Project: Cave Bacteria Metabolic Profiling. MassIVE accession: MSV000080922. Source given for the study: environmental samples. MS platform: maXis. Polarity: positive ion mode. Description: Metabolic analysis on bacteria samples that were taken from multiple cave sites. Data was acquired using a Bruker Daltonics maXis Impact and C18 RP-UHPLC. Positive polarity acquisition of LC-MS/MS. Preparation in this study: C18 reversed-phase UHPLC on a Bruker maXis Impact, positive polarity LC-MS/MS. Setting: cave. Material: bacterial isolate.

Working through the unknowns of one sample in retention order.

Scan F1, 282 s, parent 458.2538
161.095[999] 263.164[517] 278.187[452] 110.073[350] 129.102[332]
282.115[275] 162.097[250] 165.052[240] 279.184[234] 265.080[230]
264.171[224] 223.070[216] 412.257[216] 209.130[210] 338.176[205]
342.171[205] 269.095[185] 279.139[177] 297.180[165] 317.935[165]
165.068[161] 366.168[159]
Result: Ion C26H36NO6+, likely [M+H]+ of C26H35NO6; structure open. This scan alone may not settle the call. (p = 0.77)

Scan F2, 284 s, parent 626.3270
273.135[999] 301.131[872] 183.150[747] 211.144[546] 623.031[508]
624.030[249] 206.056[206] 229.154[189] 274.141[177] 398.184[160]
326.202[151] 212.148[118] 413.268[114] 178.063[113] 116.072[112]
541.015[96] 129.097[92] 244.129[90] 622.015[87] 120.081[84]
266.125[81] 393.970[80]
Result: Ion C31H44N7O7+, likely [M+H]+ of C31H43N7O7; structure open. (p = 0.82)

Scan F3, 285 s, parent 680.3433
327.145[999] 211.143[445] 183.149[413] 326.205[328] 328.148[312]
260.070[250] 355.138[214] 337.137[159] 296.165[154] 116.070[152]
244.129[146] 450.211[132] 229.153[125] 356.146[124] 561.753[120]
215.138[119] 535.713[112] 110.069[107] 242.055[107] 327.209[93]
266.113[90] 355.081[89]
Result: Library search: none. No formula scored well. Fragments with one fitting formula: 116.070 C5H10NO2+.

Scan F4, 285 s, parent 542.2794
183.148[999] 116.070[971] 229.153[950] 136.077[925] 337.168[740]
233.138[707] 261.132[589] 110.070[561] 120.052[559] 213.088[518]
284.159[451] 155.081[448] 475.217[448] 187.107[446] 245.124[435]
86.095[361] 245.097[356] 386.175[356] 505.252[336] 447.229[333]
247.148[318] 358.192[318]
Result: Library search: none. No formula scored well. Fragments with one fitting formula: 116.070 C5H10NO2+, 86.095 C5H12N+. Commonly read as 86.095 (leucine or isoleucine immonium), though other structures fit.

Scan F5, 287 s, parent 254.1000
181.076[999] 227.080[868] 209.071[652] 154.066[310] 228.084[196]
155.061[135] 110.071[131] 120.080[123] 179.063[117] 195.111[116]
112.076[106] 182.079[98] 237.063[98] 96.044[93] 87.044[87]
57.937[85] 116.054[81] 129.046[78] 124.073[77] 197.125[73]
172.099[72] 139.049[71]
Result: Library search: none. No formula scored well. Fragments with one fitting formula: 87.044 C4H7O2+.

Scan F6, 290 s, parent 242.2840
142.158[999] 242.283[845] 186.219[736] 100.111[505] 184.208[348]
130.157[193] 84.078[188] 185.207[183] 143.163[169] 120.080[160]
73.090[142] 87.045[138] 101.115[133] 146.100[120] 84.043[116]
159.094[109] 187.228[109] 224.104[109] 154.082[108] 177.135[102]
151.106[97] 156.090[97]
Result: Fragment formulas: 142.158 C9H20N+, 100.111 C6H14N+. [M]+ of C16H36N; best candidate, uncertain: Tetrabutylammonium, CCCC[N+](CCCC)(CCCC)CCCC.

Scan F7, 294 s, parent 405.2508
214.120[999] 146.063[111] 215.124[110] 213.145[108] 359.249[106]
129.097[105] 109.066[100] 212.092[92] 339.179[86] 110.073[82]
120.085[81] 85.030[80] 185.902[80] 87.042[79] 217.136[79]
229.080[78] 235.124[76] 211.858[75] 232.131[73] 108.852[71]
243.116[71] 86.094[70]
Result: Ion C24H34N2NaO2+, likely [2M+Na]+ of C12H17NO; structure open. Another ion of the same compound would help confirm this. (p = 0.73)

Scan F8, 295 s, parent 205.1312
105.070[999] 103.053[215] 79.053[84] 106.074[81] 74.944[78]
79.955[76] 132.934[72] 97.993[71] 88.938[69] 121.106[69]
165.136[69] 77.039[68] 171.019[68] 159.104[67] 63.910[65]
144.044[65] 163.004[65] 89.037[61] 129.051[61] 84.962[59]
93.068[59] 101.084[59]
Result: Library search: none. Ranked ion formulas (unconfirmed): C12H17N2O+ (score 0.13, explains 41%).

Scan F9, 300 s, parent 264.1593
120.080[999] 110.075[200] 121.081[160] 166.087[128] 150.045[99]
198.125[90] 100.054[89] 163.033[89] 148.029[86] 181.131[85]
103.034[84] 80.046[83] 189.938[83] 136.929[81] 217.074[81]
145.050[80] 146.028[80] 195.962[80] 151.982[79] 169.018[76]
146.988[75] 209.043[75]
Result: Fragment formulas: 166.087 C9H12NO2+, 120.080 C8H10N+. Ion C15H22NO3+, likely [M+H]+ of C15H21NO3; structure open. (p = 0.84).
Structure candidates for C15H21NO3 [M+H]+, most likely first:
- 2-(4-methylpentanoylamino)-3-phenylpropanoic acid, CC(C)CCC(=O)NC(Cc1ccccc1)C(=O)O 29%
- Phe-C6:0, CCCCCC(=O)NC(Cc1ccccc1)C(=O)O 19%
- other 52%

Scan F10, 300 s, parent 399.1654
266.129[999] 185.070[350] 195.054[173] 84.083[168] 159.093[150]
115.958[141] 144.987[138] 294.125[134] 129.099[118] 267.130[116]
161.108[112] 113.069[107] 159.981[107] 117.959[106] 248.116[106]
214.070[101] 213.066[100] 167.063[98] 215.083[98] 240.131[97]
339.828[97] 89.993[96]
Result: Ion C20H23N4O5+, likely [M+H]+ of C20H22N4O5; structure open. This scan alone may not settle the call. (p = 0.90).
Structure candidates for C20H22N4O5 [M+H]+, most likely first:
- CC(C)C(NC(=O)c1cc2c(cn1)[nH]c1ccccc12)C(=O)NC(CO)C(=O)O (in silico) 17%
- other 83%

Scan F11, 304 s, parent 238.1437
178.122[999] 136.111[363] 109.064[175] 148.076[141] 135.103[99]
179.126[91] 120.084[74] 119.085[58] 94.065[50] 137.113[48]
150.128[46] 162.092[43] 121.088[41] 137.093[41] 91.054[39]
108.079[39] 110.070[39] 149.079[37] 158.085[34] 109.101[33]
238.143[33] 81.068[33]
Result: Ion C13H20NO3+, likely [M+H]+ of C13H19NO3; structure open. (p = 0.83)

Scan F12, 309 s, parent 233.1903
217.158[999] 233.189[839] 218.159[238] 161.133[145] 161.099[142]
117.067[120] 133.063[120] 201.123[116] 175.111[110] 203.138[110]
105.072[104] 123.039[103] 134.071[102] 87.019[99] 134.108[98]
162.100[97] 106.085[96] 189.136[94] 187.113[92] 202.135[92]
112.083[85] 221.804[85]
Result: Tentative composition C16H25O+. (p = 0.87).
Structure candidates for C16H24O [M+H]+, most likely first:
- 1-(2,6,6-Trimethyl-2-cyclohexen-1-yl)-1,6-heptadien-3-one, C=CCCC(=O)C=CC1C(C)=CCCC1(C)C 32%
- COc1cc2c(cc1C)C(C(C)C)CCC2C 3%
- COc1cc2c(cc1C)C(C)CCC2C(C)C 3%
- other 62%

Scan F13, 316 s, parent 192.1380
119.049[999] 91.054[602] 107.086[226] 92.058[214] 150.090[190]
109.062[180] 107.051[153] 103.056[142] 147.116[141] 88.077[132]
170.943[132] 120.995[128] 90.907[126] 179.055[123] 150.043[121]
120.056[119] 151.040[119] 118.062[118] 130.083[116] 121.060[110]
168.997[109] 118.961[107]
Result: Ion C12H18NO+, likely [M+H]+ of C12H17NO; structure open.

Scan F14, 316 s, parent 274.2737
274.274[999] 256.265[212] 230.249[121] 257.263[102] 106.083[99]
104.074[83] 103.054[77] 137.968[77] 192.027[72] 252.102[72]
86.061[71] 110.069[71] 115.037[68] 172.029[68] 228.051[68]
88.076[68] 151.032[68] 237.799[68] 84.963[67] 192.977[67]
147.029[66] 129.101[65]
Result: Tentative composition C16H36NO2+.

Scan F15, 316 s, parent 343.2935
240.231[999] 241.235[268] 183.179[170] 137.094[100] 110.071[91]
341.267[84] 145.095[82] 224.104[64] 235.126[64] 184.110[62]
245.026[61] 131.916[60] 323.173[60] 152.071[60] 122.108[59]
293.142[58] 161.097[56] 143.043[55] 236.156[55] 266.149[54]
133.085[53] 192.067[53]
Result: Tentative composition C19H39N2O3+. (p = 0.88)

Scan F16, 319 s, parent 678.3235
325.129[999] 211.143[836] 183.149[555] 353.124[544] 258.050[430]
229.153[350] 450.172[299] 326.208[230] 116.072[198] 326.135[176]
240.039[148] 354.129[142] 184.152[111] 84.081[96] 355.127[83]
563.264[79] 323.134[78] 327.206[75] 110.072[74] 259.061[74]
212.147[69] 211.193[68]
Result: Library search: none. No formula scored well. Fragments with one fitting formula: 116.072 C5H10NO2+, 84.081 C5H10N+.

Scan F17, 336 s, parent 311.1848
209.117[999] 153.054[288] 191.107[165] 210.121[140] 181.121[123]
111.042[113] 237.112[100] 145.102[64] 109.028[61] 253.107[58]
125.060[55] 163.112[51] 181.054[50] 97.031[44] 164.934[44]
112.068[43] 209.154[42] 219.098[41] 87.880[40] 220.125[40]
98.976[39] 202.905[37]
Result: Ion C17H27O5+, likely [M+H]+ of C17H26O5; structure open. (p = 0.86)

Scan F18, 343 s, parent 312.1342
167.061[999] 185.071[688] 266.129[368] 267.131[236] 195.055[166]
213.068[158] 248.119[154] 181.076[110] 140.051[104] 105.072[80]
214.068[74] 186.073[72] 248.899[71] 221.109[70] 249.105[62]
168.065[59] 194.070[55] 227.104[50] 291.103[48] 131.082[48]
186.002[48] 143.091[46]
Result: [M+H]+ of C17H17N3O3; best candidate, uncertain: CC(C)C(NC(=O)c1cc2c(cn1)[nH]c1ccccc12)C(=O)O. (p = 0.54).
Structure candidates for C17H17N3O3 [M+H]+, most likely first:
- CC(C)C(NC(=O)c1cc2c(cn1)[nH]c1ccccc12)C(=O)O 54%
- CC(C)C(NC(=O)c1nccc2c1[nH]c1ccccc12)C(=O)O (in silico) 5%
- other 41%

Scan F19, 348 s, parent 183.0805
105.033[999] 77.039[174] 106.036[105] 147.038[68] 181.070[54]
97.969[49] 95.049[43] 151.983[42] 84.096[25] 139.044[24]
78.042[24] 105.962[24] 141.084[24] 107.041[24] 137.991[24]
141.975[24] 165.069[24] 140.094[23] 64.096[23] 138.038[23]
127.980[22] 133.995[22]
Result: [M+H]+ of C13H10O; best candidate, uncertain: Benzophenone, O=C(c1ccccc1)c1ccccc1. This scan alone may not settle the call. (p = 0.52).
Structure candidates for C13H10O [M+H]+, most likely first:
- Benzophenone, O=C(c1ccccc1)c1ccccc1 52%
- Carlina oxide, C(#Cc1ccco1)Cc1ccccc1 3%
- 2-(3-phenylpropa-1,2-dienyl)furan, C(=Cc1ccccc1)=Cc1ccco1 3%
- other 42%

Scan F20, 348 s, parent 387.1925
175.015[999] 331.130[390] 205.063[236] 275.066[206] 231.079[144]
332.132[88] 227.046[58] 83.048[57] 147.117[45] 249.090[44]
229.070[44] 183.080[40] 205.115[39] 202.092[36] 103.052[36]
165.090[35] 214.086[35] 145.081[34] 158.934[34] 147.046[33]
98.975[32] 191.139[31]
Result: Tentative composition C19H32O6P+. (p = 0.66).
Structure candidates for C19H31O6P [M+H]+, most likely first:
- CC(C)(C)c1ccc(OP2(=O)OCC(CO)(CO)CO2)c(C(C)(C)C)c1 (in silico) 18%
- other 82%

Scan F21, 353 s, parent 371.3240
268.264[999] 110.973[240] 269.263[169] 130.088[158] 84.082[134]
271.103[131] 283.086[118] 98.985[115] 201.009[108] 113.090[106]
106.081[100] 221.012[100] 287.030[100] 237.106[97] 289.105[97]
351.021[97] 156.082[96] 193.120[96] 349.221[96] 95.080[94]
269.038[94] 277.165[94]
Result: Tentative composition C21H43N2O3+. This scan alone may not settle the call. (p = 0.85)

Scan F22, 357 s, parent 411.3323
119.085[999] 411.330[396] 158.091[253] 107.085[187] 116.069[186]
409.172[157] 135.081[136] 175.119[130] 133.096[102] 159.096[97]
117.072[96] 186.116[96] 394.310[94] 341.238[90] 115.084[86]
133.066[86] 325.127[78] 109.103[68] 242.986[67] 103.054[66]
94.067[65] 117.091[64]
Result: Tentative composition C22H43N4O3+. Another ion of the same compound would help confirm this. (p = 0.80)
